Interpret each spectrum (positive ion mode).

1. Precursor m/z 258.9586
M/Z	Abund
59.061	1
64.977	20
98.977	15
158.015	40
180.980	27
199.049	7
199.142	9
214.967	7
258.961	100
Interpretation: Reads as inorganic or metal-containing ion. Confidence 0.80. tR 0.4 min.

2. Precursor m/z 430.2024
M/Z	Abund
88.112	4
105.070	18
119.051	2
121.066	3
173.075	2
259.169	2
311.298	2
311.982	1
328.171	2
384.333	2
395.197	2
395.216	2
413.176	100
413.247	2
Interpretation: Mass differences fit NH3 to 413.176. Tentative formulas, best first: C24H29FNO5+ (75% of fragment height); C19H32N3O6S+ (75% of fragment height). tR 0.5 min.

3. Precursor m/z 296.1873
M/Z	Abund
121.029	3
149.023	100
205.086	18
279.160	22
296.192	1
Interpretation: Tentatively Dibutyl phthalate, CCCCOC(=O)c1ccccc1C(=O)OCCCC or a related isomer (C16H22O4, [M+NH4]+). Confidence 0.53. tR 1.4 min.
Ranked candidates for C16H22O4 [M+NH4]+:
- Dibutyl phthalate, CCCCOC(=O)c1ccccc1C(=O)OCCCC: 0.53
- Diisobutyl phthalate, CC(C)COC(=O)c1ccccc1C(=O)OCC(C)C: 0.03
- other: 0.44
Fragment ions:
- 149.023 = C8H5O3+
- 279.160 = C16H23O4+

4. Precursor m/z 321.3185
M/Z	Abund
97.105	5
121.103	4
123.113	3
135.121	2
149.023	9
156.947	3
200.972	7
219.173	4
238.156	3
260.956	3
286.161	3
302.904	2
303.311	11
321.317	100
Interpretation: The ion is C22H41O+. A better scan would help confirm this. tR 4.5 min.

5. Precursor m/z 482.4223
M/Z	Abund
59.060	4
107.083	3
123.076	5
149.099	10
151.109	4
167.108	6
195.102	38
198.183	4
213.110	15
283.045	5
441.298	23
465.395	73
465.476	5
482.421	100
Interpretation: Mass differences fit NH3 to 465.395. Small ions: 59.060 C2H7N2+. tR 6.1 min.

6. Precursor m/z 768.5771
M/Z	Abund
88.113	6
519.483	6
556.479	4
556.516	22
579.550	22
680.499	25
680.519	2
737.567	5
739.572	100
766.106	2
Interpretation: Best ion formula, uncertain: C40H83NO10P+. A better scan would help confirm this. Confidence 0.88. tR 6.2 min.
Fragment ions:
- 680.499 = C39H71NO6P+

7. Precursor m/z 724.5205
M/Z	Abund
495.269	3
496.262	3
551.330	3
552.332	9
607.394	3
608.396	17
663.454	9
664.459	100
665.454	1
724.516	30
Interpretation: Best ion formula, uncertain: C39H76NNaO7P+. Another ion of the same compound would help confirm this. Some main peaks are unassigned, so the spectrum may be mixed. tR 7.6 min.

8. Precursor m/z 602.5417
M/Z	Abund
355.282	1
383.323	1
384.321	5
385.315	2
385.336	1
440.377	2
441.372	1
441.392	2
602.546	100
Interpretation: The ion is C37H73NNaO3+. Another ion of the same compound would help confirm this. tR 7.8 min.

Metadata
Species: Mus musculus
Strain: C57BL/6
Material: lipid standards
Run type: standard
Study: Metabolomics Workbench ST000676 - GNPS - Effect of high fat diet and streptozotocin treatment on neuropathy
Tags: Metabolomics Workbench, ST000676, MS analysis
